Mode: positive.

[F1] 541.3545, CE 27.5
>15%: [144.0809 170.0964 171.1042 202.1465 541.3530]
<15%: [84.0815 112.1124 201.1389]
Low-mass fragments fit 170.0964 C12H12N+, 144.0809 C10H10N+. Tentative formulas, best first: C34H45N4O2+, score 0.10. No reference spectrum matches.

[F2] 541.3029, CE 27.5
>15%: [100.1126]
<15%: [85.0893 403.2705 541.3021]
[M+H]+ of C29H40N4O6; best candidate, uncertain: CCN(CC)CCOC(=O)c1ccc(NC(=O)CC(=O)Nc2ccc(C(=O)OCCN(CC)CC)cc2)cc1.
Annotated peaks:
100.1126 C6H14N+
403.2705 C22H35N4O3+
541.3021 precursor
Structure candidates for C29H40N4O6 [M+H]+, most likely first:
56% CCN(CC)CCOC(=O)c1ccc(NC(=O)CC(=O)Nc2ccc(C(=O)OCCN(CC)CC)cc2)cc1
44% something else

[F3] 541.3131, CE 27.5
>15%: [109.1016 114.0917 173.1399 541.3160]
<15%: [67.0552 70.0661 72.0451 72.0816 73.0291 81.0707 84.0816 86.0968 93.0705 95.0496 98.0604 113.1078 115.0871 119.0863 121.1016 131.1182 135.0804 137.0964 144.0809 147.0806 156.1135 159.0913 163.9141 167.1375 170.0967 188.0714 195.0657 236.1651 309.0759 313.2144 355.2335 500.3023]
Low-mass fragments fit 173.1399 C7H17N4O+, 156.1135 C7H14N3O+, 137.0964 C9H13O+, 131.1182 C6H15N2O+, 115.0871 C5H11N2O+, 114.0917 C6H12NO+, 113.1078 C6H13N2+, 109.1016 C8H13+, 93.0705 C7H9+, 73.0291 C3H5O2+. No formula scored well. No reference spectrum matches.

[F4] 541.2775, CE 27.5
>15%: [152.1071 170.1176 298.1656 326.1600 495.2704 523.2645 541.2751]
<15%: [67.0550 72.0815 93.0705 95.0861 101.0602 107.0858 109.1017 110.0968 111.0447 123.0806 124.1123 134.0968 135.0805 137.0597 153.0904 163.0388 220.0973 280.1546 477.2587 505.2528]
Low-mass fragments fit 170.1176 C9H16NO2+, 152.1071 C9H14NO+, 135.0805 C9H11O+, 134.0968 C9H12N+, 109.1017 C8H13+, 107.0858 C8H11+, 93.0705 C7H9+. Tentative formulas, best first: C26H41N2O10+, score 0.45. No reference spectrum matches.

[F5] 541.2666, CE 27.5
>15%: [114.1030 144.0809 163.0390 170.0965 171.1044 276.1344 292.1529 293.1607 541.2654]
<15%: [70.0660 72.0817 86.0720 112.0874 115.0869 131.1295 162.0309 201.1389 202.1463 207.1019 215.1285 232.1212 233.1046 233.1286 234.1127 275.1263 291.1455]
Low-mass fragments fit 170.0965 C12H12N+, 144.0809 C10H10N+, 131.1295 C5H15N4+, 115.0869 C5H11N2O+, 114.1030 C5H12N3+. No formula scored well. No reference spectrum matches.

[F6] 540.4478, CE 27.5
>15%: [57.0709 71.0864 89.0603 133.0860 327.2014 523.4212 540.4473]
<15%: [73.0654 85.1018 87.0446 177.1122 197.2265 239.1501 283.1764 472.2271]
Tentatively CCCCCCCCCCCCCCOCCOCCOCCOCCOCCOCCOCCO or a related isomer (C28H58O8, [M+NH4]+). Likely class: Organooxygen compounds.
Annotated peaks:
57.0709 C4H9+
71.0864 C5H11+
85.1018 C6H13+
327.2014 C14H31O8+
523.4212 C28H59O8+
540.4473 precursor
Structure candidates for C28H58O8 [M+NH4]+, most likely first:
59% CCCCCCCCCCCCCCOCCOCCOCCOCCOCCOCCOCCO
41% something else

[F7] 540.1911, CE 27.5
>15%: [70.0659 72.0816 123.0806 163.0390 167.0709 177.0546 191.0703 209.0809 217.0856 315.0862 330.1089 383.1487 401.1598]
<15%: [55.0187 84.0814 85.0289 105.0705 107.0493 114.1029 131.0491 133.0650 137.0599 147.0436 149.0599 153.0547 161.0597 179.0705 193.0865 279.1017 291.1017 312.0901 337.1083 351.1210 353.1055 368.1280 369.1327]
Low-mass fragments fit 167.0709 C9H11O3+, 123.0806 C8H11O+, 107.0493 C7H7O+, 105.0705 C8H9+, 85.0289 C4H5O2+, 84.0814 C5H10N+. No formula scored well. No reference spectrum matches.

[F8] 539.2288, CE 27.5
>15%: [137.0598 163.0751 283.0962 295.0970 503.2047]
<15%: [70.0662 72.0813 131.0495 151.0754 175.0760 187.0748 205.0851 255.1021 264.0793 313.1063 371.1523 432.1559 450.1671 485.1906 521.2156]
Ion C30H35O9+, likely [M+H]+ of C30H34O9; structure open.
Annotated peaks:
131.0495 C9H7O+
137.0598 C8H9O2+
163.0751 C10H11O2+
175.0760 C11H11O2+
255.1021 C16H15O3+
283.0962 C17H15O4+
295.0970 C18H15O4+

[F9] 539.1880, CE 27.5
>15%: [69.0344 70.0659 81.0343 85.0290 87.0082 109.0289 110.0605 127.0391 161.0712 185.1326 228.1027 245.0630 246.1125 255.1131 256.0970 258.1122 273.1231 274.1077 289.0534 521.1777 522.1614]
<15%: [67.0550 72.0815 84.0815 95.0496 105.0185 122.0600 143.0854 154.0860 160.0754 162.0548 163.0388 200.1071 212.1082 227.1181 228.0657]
Ion C24H31N2O12+, likely [M+H]+ of C24H30N2O12; structure open.
Annotated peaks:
67.0550 C5H7+
69.0344 C4H5O+
70.0659 C4H8N+
72.0815 C4H10N+
81.0343 C5H5O+
84.0815 C5H10N+
85.0290 C4H5O2+
87.0082 C3H3O3+
95.0496 C6H7O+
105.0185 C3H5O4+
109.0289 C6H5O2+
110.0605 C6H8NO+
122.0600 C7H8NO+
127.0391 C6H7O3+
143.0854 C11H11+
154.0860 C8H12NO2+
160.0754 C10H10NO+
161.0712 C9H9N2O+
162.0548 C9H8NO2+
163.0388 C9H7O3+
185.1326 C14H17+
200.1071 C13H14NO+
212.1082 C14H14NO+
227.1181 C14H15N2O+
228.0657 C13H10NO3+
228.1027 C14H14NO2+
245.0630 C5H13N2O9+
246.1125 C14H16NO3+
255.1131 C15H15N2O2+
256.0970 C15H14NO3+
258.1122 C15H16NO3+
273.1231 C15H17N2O3+
274.1077 C15H16NO4+
521.1777 C24H29N2O11+
522.1614 C24H28NO12+

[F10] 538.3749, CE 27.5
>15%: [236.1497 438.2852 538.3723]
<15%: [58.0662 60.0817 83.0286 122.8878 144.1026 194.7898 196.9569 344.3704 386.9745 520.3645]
Tentative composition C30H52NO7+.
Annotated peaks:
58.0662 C3H8N+
60.0817 C3H10N+
144.1026 C7H14NO2+
236.1497 C10H22NO5+
438.2852 C24H40NO6+
520.3645 C30H50NO6+
538.3723 precursor

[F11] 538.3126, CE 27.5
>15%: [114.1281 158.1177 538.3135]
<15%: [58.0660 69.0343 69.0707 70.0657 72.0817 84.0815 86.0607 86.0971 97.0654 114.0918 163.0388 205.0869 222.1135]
Low-mass fragments fit 158.1177 C8H16NO2+, 114.1281 C7H16N+, 86.0607 C4H8NO+. Tentative formulas, best first: C27H44N3O8+, score 0.44; C25H49NO9P+, score 0.08. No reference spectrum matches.

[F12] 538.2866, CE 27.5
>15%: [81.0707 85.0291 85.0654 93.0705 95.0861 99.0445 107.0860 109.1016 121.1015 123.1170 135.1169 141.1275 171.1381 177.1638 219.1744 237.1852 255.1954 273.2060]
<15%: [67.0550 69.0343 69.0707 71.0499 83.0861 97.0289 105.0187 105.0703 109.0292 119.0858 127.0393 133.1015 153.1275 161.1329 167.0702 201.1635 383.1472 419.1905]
Tentative formulas, best first: C24H44NO12+, score 0.84. If C24H44NO12+: fragment formulas: 419.1905 C19H31O10+, 273.2060 C15H29O4+, 255.1954 C15H27O3+, 237.1852 C15H25O2+, 219.1744 C15H23O+, 201.1635 C15H21+, 177.1638 C13H21+, 171.1381 C10H19O2+, 167.0702 C9H11O3+, 161.1329 C12H17+, 153.1275 C10H17O+, 141.1275 C9H17O+, 135.1169 C10H15+, 133.1015 C10H13+, 127.0393 C6H7O3+, 123.1170 C9H15+, 121.1015 C9H13+, 119.0858 C9H11+, 109.1016 C8H13+, 109.0292 C6H5O2+, 107.0860 C8H11+, 105.0703 C8H9+, 105.0187 C3H5O4+, 99.0445 C5H7O2+, 97.0289 C5H5O2+, 95.0861 C7H11+, 93.0705 C7H9+, 85.0654 C5H9O+, 85.0291 C4H5O2+, 83.0861 C6H11+, 81.0707 C6H9+, 71.0499 C4H7O+, 69.0707 C5H9+, 69.0343 C4H5O+, 67.0550 C5H7+. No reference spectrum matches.

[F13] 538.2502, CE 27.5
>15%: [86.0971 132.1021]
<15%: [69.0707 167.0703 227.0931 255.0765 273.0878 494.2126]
Tentative composition C23H40NO13+.
Annotated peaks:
86.0971 C5H12N+
132.1021 C6H14NO2+

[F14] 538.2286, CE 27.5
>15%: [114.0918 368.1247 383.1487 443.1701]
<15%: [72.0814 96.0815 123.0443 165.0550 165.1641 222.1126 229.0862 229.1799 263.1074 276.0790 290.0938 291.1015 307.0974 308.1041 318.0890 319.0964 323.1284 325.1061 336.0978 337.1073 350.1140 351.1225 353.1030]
Ion C26H36NO11+, likely [M+NH4]+ of C26H32O11; structure open. Much of the strong signal is not assigned to this ion.

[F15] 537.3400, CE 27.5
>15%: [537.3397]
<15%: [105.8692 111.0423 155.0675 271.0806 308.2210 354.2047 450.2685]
Tentative composition C28H50NaO8+.
Annotated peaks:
111.0423 C4H8NaO2+
155.0675 C6H12NaO3+
354.2047 C19H30O6+•
537.3397 precursor

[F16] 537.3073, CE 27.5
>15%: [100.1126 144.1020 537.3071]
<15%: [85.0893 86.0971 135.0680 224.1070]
Low-mass fragments fit 144.1020 C7H14NO2+, 100.1126 C6H14N+, 86.0971 C5H12N+. Tentative formulas, best first: C30H41N4O5+, score 0.18. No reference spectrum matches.

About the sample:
Source given for the study: Selaginella moellendorffii
MS platform: Q Exactive
Project: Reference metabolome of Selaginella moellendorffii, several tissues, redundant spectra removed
